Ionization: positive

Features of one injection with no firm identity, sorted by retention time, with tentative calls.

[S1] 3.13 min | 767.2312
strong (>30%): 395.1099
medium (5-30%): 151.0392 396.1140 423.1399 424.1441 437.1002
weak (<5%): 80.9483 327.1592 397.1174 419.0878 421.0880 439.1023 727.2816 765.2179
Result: Tentative composition C40H40NaO14+. Estimated probability 0.76.
Peak assignments: m/z 151.0392 C8H7O3+; m/z 395.1099 C20H20NaO7+; m/z 437.1002 C25H18NaO6+; m/z 439.1023 C23H19O9+

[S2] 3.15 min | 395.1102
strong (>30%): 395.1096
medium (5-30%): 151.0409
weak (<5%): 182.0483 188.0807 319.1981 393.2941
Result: Tentative composition C20H20NaO7+.

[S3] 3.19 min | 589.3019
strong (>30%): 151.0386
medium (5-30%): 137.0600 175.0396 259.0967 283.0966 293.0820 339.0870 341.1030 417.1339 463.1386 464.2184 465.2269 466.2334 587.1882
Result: Likely formula C33H40N4O6 ([M+H]+, ion C33H41N4O6+). Class: Tetrapyrroles and derivatives. A better scan would help confirm this. Estimated probability 0.82.
Possible structures for C33H40N4O6 [M+H]+ (probability): C=CC1=C(C)C(CC2=NC(=Cc3[nH]c(CC4NC(=O)C(C)=C4CC)c(C)c3CCC(=O)O)C(CCC(=O)O)=C2C)NC1=O 39%; none of these 61%
Peak assignments: m/z 137.0600 C8H9O2+; m/z 151.0386 C8H7O3+; m/z 175.0396 C10H7O3+; m/z 259.0967 C15H15O4+; m/z 283.0966 C17H15O4+; m/z 339.0870 C19H15O6+; m/z 417.1339 C25H21O6+; m/z 464.2184 C26H30N3O5+; m/z 465.2269 C28H33O6+; m/z 466.2334 C26H32N3O5+

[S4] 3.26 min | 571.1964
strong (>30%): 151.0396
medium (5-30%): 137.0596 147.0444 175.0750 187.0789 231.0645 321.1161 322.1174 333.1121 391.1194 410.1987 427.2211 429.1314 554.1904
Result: Unassigned.

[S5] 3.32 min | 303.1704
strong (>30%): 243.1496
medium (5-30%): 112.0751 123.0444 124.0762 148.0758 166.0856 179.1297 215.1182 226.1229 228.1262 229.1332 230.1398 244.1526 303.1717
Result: [M+H]+ of C17H22N2O3; a weak lead is CCC1=C(C)C(=O)NC1=Cc1[nH]c(C)c(CCC(=O)O)c1C or something close to it. Class: Tetrapyrroles and derivatives. Estimated probability 0.51.
Possible structures for C17H22N2O3 [M+H]+ (probability): CCC1=C(C)C(=O)NC1=Cc1[nH]c(C)c(CCC(=O)O)c1C 20%; CCC1=C(CC)C(=Cc2[nH]cc(CCC(=O)O)c2C)NC1=O 4%; CCC1=C(C)C(=O)NC1=Cc1cc(C)c(CCCC(=O)O)[nH]1 3%; none of these 73%
Peak assignments: m/z 112.0751 C6H10NO+; m/z 123.0444 C7H7O2+; m/z 124.0762 C7H10NO+; m/z 148.0758 C9H10NO+; m/z 166.0856 C9H12NO2+; m/z 215.1182 C13H15N2O+; m/z 226.1229 C15H16NO+; m/z 229.1332 C14H17N2O+; m/z 243.1496 C15H19N2O+; m/z 303.1717 C17H23N2O3+ precursor

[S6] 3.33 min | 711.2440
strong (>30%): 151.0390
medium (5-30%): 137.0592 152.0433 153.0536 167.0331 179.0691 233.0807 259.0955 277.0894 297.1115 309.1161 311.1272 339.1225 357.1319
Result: Tentative composition C40H39O12+. Estimated probability 0.82.
Peak assignments: m/z 137.0592 C8H9O2+; m/z 151.0390 C8H7O3+; m/z 233.0807 C13H13O4+; m/z 297.1115 C18H17O4+; m/z 311.1272 C19H19O4+; m/z 339.1225 C20H19O5+

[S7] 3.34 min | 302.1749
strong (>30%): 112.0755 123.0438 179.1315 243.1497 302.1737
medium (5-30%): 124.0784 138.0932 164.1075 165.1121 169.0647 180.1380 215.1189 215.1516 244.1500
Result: Likely formula C18H23NO3 ([M+H]+, ion C18H24NO3+). Estimated probability 0.86.
Possible structures for C18H23NO3 [M+H]+ (probability): O=C(C=CC=CCCc1ccc(O)c(O)c1)N1CCCCC1 (in silico) 17%; none of these 83%
Peak assignments: m/z 112.0755 C6H10NO+; m/z 123.0438 C7H7O2+; m/z 164.1075 C10H14NO+; m/z 169.0647 C12H9O+; m/z 179.1315 C11H17NO+•; m/z 180.1380 C11H18NO+; m/z 302.1737 C18H24NO3+ precursor

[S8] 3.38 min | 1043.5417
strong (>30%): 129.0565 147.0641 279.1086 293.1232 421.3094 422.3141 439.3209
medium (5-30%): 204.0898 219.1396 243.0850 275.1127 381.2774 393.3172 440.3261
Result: [M+H]+ of C52H82O21; a weak lead is Ciwujianoside C1, C=C1CCC2(C(=O)OC3OC(COC4OC(CO)C(OC5OC(C)C(O)C(O)C5O)C(O)C4O)C(O)C(O)C3O)CCC3(C)C(=CCC4C5(C)CCC(OC6OCC(O)C(O)C6O)C(C)(C)C5CCC43C)C2C1 or something close to it. Estimated probability 0.51.
Peak assignments: m/z 275.1127 C12H19O7+; m/z 279.1086 C11H19O8+; m/z 293.1232 C12H21O8+; m/z 421.3094 C29H41O2+; m/z 439.3209 C29H43O3+

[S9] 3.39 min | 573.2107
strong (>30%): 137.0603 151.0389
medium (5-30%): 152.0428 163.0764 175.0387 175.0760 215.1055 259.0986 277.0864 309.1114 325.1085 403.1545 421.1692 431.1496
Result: Tentative composition C33H33O9+. Estimated probability 0.75.
Peak assignments: m/z 137.0603 C8H9O2+; m/z 151.0389 C8H7O3+; m/z 163.0764 C10H11O2+; m/z 175.0387 C10H7O3+; m/z 175.0760 C11H11O2+; m/z 277.0864 C18H13O3+; m/z 325.1085 C19H17O5+; m/z 403.1545 C25H23O5+; m/z 431.1496 C26H23O6+

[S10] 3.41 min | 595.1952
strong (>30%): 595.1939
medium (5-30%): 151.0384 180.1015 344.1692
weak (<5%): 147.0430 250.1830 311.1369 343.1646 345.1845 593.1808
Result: Tentative composition C33H32NaO9+. Another ion of the same compound would help confirm this.

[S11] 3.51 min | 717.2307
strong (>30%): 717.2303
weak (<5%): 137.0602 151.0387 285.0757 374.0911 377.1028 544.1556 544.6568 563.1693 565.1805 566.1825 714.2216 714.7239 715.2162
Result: Composition C40H38NaO11+; not identified further. Another ion of the same compound would help confirm this.

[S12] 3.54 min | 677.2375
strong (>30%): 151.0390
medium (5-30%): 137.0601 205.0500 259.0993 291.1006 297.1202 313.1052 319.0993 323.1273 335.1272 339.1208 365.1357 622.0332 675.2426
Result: Tentative composition C40H37O10+. Another ion of the same compound would help confirm this. Estimated probability 0.61.
Peak assignments: m/z 137.0601 C8H9O2+; m/z 151.0390 C8H7O3+; m/z 205.0500 C11H9O4+; m/z 323.1273 C20H19O4+; m/z 335.1272 C21H19O4+

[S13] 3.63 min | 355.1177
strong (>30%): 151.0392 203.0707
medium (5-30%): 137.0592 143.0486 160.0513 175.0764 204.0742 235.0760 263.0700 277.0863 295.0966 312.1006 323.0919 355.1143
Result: Likely formula C20H18O6 ([M+H]+, ion C20H19O6+). Estimated probability 0.86.
Possible structures for C20H18O6 [M+H]+ (probability): Preussidone, COc1cc(C2=CC(=O)C(C)(c3ccc(O)c(OC)c3)C2=O)ccc1O 19%; COc1cc(C2Oc3c(OC)cc(C=CC=O)cc3C2C=O)ccc1O 8%; COc1cc(C=C(C=O)C(C=O)=Cc2ccc(O)c(OC)c2)ccc1O 5%; COc1cc(-c2oc(-c3ccc(O)c(OC)c3)c(C=O)c2C)ccc1O (in silico) 3%; none of these 65%
Peak assignments: m/z 137.0592 C8H9O2+; m/z 143.0486 C10H7O+; m/z 151.0392 C8H7O3+; m/z 160.0513 C10H8O2+•; m/z 175.0764 C11H11O2+; m/z 203.0707 C12H11O3+; m/z 235.0760 C16H11O2+; m/z 263.0700 C17H11O3+; m/z 277.0863 C18H13O3+; m/z 295.0966 C18H15O4+; m/z 312.1006 C18H16O5+•; m/z 323.0919 C19H15O5+; m/z 355.1143 C20H19O6+ precursor

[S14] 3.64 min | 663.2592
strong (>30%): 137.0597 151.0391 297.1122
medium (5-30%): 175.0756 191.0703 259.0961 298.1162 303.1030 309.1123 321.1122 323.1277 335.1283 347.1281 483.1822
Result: Tentative composition C40H39O9+. Estimated probability 0.59.
Peak assignments: m/z 137.0597 C8H9O2+; m/z 151.0391 C8H7O3+; m/z 175.0756 C11H11O2+; m/z 191.0703 C11H11O3+; m/z 259.0961 C15H15O4+; m/z 297.1122 C18H17O4+; m/z 303.1030 C20H15O3+; m/z 309.1123 C19H17O4+; m/z 321.1122 C20H17O4+; m/z 323.1277 C20H19O4+; m/z 335.1283 C21H19O4+; m/z 347.1281 C22H19O4+; m/z 483.1822 C30H27O6+

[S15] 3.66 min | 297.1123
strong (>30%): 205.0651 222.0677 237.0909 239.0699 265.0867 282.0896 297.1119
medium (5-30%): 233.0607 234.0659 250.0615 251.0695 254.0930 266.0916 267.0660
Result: Likely formula C18H16O4 ([M+H]+, ion C18H17O4+). Estimated probability 0.78.
Possible structures for C18H16O4 [M+H]+ (probability): 5-(4-hydroxy-3-methoxyphenyl)-3-methoxynaphthalen-2-ol, COc1cc(-c2cccc3cc(O)c(OC)cc23)ccc1O 37%; Dehydroxymethylailanthoidol, C=Cc1cc(OC)c2oc(-c3ccc(O)c(OC)c3)cc2c1 11%; 8-(4-hydroxy-3-methoxyphenyl)-3-methoxynaphthalen-2-ol, COc1cc(-c2cccc3cc(OC)c(O)cc23)ccc1O 9%; COc1ccc(C=Cc2cc(OC)c3ccoc3c2)cc1O 5%; COc1ccc(C=Cc2cc(OC)c3occc3c2)cc1O 5%; none of these 33%
Peak assignments: m/z 205.0651 C15H9O+; m/z 222.0677 C15H10O2+•; m/z 233.0607 C16H9O2+; m/z 237.0909 C16H13O2+; m/z 239.0699 C15H11O3+; m/z 265.0867 C17H13O3+; m/z 267.0660 C16H11O4+; m/z 282.0896 C17H14O4+•; m/z 297.1119 C18H17O4+ precursor

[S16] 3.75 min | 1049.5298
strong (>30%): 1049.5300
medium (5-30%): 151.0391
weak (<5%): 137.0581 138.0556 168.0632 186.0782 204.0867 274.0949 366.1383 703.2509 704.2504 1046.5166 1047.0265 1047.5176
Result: Fragments with one fitting formula: 138.0556 C7H8NO2+.

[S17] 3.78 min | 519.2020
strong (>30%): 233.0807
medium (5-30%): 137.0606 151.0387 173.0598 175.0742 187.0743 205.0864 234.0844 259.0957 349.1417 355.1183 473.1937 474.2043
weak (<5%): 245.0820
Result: Tentative composition C30H31O8+. Estimated probability 0.89.
Peak assignments: m/z 137.0606 C8H9O2+; m/z 151.0387 C8H7O3+; m/z 173.0598 C11H9O2+; m/z 205.0864 C12H13O3+; m/z 233.0807 C13H13O4+; m/z 245.0820 C14H13O4+; m/z 355.1183 C20H19O6+

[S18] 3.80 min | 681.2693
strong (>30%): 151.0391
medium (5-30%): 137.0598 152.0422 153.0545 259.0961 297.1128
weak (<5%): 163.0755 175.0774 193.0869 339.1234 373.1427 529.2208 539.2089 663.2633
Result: Tentatively Ramonanin B, (rel)-, C=C1C(c2ccc(O)c(OC)c2)OC(c2ccc(O)c(OC)c2)C12CCC1=C(C2)C(c2ccc(O)c(OC)c2)OC1c1ccc(O)c(OC)c1 (C40H40O10, [M+H]+). Estimated probability 0.68.
Possible structures for C40H40O10 [M+H]+ (probability): Ramonanin B, (rel)-, C=C1C(c2ccc(O)c(OC)c2)OC(c2ccc(O)c(OC)c2)C12CCC1=C(C2)C(c2ccc(O)c(OC)c2)OC1c1ccc(O)c(OC)c1 68%; none of these 32%
Peak assignments: m/z 137.0598 C8H9O2+; m/z 151.0391 C8H7O3+; m/z 153.0545 C8H9O3+; m/z 193.0869 C11H13O3+; m/z 259.0961 C15H15O4+; m/z 297.1128 C18H17O4+; m/z 529.2208 C32H33O7+; m/z 539.2089 C33H31O7+

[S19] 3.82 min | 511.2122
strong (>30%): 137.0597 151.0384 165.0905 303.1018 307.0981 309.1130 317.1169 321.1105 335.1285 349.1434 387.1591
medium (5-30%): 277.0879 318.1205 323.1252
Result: Probably not a sample metabolite as such: calcium adduct ion, CaC18H39N4O8S+. Estimated probability 0.65.

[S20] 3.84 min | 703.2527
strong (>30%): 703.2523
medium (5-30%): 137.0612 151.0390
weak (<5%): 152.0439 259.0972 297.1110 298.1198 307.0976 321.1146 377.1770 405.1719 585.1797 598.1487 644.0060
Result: Tentative composition C40H40NaO10+. A better scan would help confirm this. Estimated probability 0.69.
Possible structures for C40H40O10 [M+Na]+ (probability): Ramonanin B, (rel)-, C=C1C(c2ccc(O)c(OC)c2)OC(c2ccc(O)c(OC)c2)C12CCC1=C(C2)C(c2ccc(O)c(OC)c2)OC1c1ccc(O)c(OC)c1 27%; C=C1C(c2ccc(O)c(OC)c2)OC(c2ccc(O)c(OC)c2)C12CCC1=C(C2)C(c2ccc(O)c(CO)c2)OC1c1ccc(O)c(CO)c1 3%; none of these 70%
Peak assignments: m/z 151.0390 C8H7O3+; m/z 259.0972 C15H15O4+; m/z 297.1110 C16H18NaO4+; m/z 307.0976 C19H15O4+; m/z 703.2523 C40H40NaO10+ precursor

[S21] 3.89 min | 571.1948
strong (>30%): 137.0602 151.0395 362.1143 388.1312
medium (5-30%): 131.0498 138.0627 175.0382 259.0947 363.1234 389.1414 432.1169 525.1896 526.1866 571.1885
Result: Mass differences fit CH2O2 to 525.1896. Fragments with one fitting formula: 137.0602 C8H9O2+.

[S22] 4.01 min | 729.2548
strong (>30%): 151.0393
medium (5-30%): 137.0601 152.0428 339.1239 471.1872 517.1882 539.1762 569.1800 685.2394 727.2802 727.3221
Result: Likely formula C40H40O13 ([M+H]+, ion C40H41O13+). Estimated probability 0.83.
Peak assignments: m/z 137.0601 C8H9O2+; m/z 151.0393 C8H7O3+; m/z 339.1239 C20H19O5+; m/z 471.1872 C22H31O11+; m/z 539.1762 C25H31O13+; m/z 569.1800 C33H29O9+

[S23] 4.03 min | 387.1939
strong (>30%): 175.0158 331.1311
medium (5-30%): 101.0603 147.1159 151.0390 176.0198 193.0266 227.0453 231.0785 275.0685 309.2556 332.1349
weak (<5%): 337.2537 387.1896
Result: Tentative composition C19H32O6P+. Estimated probability 0.66.
Possible structures for C19H31O6P [M+H]+ (probability): CC(C)(C)c1ccc(OP2(=O)OCC(CO)(CO)CO2)c(C(C)(C)C)c1 (in silico) 18%; none of these 82%
Peak assignments: m/z 101.0603 C5H9O2+; m/z 151.0390 C8H7O3+; m/z 175.0158 C6H8O4P+; m/z 193.0266 C6H10O5P+; m/z 231.0785 C10H16O4P+; m/z 275.0685 C11H16O6P+; m/z 331.1311 C15H24O6P+; m/z 387.1896 C19H32O6P+ precursor

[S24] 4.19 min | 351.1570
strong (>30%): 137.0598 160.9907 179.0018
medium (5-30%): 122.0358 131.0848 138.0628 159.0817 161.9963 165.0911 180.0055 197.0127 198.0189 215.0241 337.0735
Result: Likely formula C20H24O4 ([M+Na]+, ion C20H24NaO4+). Much of the strong signal is not assigned to this ion.

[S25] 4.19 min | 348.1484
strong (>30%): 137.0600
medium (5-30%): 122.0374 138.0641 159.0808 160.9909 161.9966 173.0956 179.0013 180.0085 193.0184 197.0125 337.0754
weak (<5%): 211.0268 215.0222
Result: Probably not a sample metabolite as such: calcium adduct ion, CaC17H26NO4+. Estimated probability 0.52.

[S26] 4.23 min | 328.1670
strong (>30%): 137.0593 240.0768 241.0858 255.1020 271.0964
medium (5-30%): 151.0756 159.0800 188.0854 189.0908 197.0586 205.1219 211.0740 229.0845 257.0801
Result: Probably not a sample metabolite as such: calcium adduct ion, CaC14H28N2O4+. Estimated probability 0.60.

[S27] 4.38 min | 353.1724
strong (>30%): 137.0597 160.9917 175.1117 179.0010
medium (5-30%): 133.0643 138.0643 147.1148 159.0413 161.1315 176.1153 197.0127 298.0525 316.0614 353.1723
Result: [M+Na]+ of C20H26O4; a weak lead is dihydroguaiaretic acid, COc1cc(CC(C)C(C)Cc2ccc(O)c(OC)c2)ccc1O or something close to it. Estimated probability 0.51.
Possible structures for C20H26O4 [M+Na]+ (probability): dihydroguaiaretic acid, COc1cc(CC(C)C(C)Cc2ccc(O)c(OC)c2)ccc1O 38%; COc1cc(C(c2ccc(O)c(OC)c2)C(C)C(C)C)ccc1O 4%; none of these 58%
Peak assignments: m/z 133.0643 C9H9O+; m/z 137.0597 C8H9O2+; m/z 159.0413 C8H8NaO2+; m/z 175.1117 C12H15O+; m/z 353.1723 C20H26NaO4+ precursor

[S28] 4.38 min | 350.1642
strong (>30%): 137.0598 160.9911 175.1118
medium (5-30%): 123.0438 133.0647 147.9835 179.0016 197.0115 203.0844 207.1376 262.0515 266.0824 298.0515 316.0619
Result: Fragments with one fitting formula: 123.0438 C7H7O2+.

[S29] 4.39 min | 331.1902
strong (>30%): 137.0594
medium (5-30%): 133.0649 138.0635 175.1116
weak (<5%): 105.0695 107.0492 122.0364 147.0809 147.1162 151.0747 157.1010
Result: [M+H]+ of C20H26O4, probably dihydroguaiaretic acid, COc1cc(CC(C)C(C)Cc2ccc(O)c(OC)c2)ccc1O. Class: Dibenzylbutane lignans. Estimated probability 0.73.
Possible structures for C20H26O4 [M+H]+ (probability): dihydroguaiaretic acid, COc1cc(CC(C)C(C)Cc2ccc(O)c(OC)c2)ccc1O 73%; none of these 27%
Peak assignments: m/z 133.0649 C9H9O+; m/z 137.0594 C8H9O2+ (*Cc1ccc(O)c(OC)c1); m/z 147.1162 C11H15+; m/z 175.1116 C12H15O+
